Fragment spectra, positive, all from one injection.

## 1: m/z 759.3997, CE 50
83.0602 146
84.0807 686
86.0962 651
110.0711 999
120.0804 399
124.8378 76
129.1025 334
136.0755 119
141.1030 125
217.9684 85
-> Not annotated. The spectrum may be mixed. It comes off at 1005 s.

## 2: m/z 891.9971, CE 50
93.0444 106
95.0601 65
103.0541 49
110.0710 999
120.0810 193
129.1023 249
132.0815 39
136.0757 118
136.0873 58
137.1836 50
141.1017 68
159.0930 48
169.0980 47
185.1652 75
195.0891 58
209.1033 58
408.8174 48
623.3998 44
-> Unknown. The spectrum may be mixed. It comes off at 1006 s.

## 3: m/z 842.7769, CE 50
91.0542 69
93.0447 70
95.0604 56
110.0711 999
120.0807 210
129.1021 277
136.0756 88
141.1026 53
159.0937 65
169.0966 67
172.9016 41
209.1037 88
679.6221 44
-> Not annotated. The spectrum may be mixed. It comes off at 1006 s.

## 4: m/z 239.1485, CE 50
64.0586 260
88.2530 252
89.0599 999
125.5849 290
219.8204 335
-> The ion is C10H23O6+. Some main peaks are unassigned, so the spectrum may be mixed. It comes off at 1006 s.

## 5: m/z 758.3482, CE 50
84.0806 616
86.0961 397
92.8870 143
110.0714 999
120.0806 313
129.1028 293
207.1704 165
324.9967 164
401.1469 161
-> Formula candidates: C38H52N3O13+ (82% of fragment height). It comes off at 1006 s.

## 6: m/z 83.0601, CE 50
42.0338 999 C2H4N+ (loss of C2H3N)
63.7377 41
72.0966 37
83.0601 244 C4H7N2+ precursor
-> The ion is C4H7N2+. This scan alone may not settle the call. Confidence 0.97. It comes off at 1006 s.

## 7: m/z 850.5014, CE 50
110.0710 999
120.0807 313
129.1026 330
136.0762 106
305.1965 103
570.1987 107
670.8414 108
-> Not annotated. The spectrum may be mixed. It comes off at 1006 s.

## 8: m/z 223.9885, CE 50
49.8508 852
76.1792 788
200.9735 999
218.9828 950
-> Reads as inorganic or metal-containing ion. This scan alone may not settle the call. Confidence 0.78. It comes off at 1006 s.

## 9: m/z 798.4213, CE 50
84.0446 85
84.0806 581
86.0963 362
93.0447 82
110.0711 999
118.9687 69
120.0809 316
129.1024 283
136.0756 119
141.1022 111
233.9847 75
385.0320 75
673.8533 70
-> No confident match or formula. The spectrum may be mixed. It comes off at 1007 s.

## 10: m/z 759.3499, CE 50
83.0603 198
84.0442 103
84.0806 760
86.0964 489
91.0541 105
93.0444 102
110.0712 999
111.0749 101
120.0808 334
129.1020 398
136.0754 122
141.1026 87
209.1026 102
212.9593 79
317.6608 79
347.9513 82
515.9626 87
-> No confident match or formula. The spectrum may be mixed. It comes off at 1007 s.

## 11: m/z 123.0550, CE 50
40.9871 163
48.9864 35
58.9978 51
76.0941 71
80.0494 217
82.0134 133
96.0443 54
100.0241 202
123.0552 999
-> [M+H]+ of C6H6N2O, probably Nicotinamide, NC(=O)c1cccnc1. It comes off at 1007 s.

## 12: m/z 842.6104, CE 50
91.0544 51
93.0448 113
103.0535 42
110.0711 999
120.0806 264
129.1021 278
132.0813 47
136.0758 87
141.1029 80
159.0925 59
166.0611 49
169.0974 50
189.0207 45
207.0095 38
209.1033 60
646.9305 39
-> Unassigned. The spectrum may be mixed. It comes off at 1007 s.

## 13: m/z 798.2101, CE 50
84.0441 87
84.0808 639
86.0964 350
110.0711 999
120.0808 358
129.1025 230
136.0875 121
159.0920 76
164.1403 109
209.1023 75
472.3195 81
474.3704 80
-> No confident match or formula. The spectrum may be mixed. It comes off at 1008 s.

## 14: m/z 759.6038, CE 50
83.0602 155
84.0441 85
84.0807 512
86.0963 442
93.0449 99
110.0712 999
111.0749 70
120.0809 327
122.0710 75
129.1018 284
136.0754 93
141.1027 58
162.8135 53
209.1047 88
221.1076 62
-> No confident match or formula. The spectrum may be mixed. It comes off at 1008 s.

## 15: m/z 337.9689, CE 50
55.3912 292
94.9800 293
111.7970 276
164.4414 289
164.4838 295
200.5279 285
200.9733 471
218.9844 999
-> Reads as inorganic or metal-containing ion. This scan alone may not settle the call. Confidence 0.78. It comes off at 1008 s.

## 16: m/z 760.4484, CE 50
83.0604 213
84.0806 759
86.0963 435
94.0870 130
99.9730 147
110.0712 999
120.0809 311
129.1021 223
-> Unassigned. The spectrum may be mixed. It comes off at 1008 s.

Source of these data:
Organism or sample type: Homo sapiens (uninfected)
MS platform: Thermo Orbitrap Exploris 240
Dose: 41 µM
Health: uninfected
Time: 8 h
Material: red blood cells
This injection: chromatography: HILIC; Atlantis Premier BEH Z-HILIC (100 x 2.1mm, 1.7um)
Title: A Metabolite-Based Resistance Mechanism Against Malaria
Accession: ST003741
